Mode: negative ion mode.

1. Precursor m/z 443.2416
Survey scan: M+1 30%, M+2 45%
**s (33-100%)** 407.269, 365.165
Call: Best ion formula, uncertain: C20H40ClO8-. Another ion of the same compound would help confirm this. Much of the strong signal is not assigned to this ion. RT 518 s.

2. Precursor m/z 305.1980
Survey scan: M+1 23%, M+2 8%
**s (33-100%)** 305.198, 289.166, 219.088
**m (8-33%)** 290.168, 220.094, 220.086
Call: Best ion formula, uncertain: C15H29O6-. This scan alone may not settle the call. RT 522 s.
Annotated peaks: 219.088 = C9H15O6- (C6H14 lost); 289.166 = C14H25O6- (CH4 lost); 305.198 = C15H29O6- (precursor)

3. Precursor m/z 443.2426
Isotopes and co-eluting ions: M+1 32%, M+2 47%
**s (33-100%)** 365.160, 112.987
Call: Ion formula C26H35O6-; adduct and structure open. This scan alone may not settle the call. Much of the strong signal is not assigned to this ion. RT 523 s.

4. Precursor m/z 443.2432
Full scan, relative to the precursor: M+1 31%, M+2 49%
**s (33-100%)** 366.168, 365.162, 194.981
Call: Ion formula C26H35O6-; adduct and structure open. This scan alone may not settle the call. Much of the strong signal is not assigned to this ion. RT 524 s.

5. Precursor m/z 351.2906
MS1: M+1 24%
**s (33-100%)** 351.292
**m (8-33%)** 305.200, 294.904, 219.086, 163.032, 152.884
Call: Ion formula C22H39O3-; adduct and structure open. This scan alone may not settle the call. Much of the strong signal is not assigned to this ion. RT 526 s.

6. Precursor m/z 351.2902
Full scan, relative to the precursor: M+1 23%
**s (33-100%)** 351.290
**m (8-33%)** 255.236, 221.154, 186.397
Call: Ion formula C22H39O3-; adduct and structure open. This scan alone may not settle the call. RT 527 s.

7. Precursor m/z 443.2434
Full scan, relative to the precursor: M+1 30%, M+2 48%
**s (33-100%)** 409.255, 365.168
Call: Ion formula C26H35O6-; adduct and structure open. This scan alone may not settle the call. Much of the strong signal is not assigned to this ion. RT 533 s.

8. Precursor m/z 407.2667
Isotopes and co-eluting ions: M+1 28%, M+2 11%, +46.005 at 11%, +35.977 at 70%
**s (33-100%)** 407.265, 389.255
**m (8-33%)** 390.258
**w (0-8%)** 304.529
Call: Best ion formula, uncertain: C20H39O8-. This scan alone may not settle the call. RT 535 s.
Annotated peaks: 389.255 = C20H37O7- (H2O lost); 407.265 = C20H39O8- (precursor)

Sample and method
Instrument: Bruker timsTOF
Sample metadata: run type: blank
Title: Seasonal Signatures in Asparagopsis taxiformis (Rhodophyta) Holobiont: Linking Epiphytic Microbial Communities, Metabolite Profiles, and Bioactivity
